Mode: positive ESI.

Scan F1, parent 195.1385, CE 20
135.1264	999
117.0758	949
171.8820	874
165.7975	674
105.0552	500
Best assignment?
Ion formula probably C12H19O2+. A better scan would help confirm this. Much of the strong signal is not assigned to this ion. Retention 0.3 min.

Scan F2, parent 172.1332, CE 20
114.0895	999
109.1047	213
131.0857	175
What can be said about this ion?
Ion formula probably C9H18NO2+. Much of the strong signal is not assigned to this ion. Retention 0.4 min.

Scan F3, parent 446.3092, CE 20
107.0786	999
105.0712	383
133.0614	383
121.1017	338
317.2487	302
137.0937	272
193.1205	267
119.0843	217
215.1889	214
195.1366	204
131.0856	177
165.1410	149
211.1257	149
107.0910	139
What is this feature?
Fragments with one fitting formula: 131.0856 C10H11+. Retention 0.8 min.

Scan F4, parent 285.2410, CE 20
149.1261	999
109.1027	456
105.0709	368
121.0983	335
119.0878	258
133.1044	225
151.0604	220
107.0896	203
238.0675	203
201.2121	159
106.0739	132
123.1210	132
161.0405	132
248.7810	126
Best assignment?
Ion formula probably C17H33O3+. A better scan would help confirm this. Much of the strong signal is not assigned to this ion. Retention 1.0 min.

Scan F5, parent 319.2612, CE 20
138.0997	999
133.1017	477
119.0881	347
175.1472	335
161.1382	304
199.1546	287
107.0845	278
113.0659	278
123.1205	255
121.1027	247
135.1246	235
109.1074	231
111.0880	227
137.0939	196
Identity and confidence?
Ion formula probably C21H35O2+. Much of the strong signal is not assigned to this ion. Retention 1.1 min.

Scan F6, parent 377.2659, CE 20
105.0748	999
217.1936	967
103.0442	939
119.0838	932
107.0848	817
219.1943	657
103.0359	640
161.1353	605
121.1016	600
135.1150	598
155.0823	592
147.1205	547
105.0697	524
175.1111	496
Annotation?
The ion is C23H37O4+. A better scan would help confirm this. Much of the strong signal is not assigned to this ion. Retention 1.1 min.

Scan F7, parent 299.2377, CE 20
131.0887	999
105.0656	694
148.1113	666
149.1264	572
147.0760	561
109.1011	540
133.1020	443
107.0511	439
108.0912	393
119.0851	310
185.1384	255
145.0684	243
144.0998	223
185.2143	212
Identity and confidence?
Ion formula probably C21H31O+. A better scan would help confirm this. Much of the strong signal is not assigned to this ion. Retention 1.1 min.

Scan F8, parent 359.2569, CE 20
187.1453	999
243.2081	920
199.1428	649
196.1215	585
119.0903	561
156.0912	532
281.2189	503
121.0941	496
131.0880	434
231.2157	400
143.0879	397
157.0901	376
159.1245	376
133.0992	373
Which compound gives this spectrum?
Ion formula probably C23H35O3+. Much of the strong signal is not assigned to this ion. Retention 1.2 min.

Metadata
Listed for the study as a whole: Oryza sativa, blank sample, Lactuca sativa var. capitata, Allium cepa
MS platform: Waters Xevo G2 Q-Tof
Sample: organism: Persea americana; tissue: fruit storage parenchyma(fruit flesh)
Dataset: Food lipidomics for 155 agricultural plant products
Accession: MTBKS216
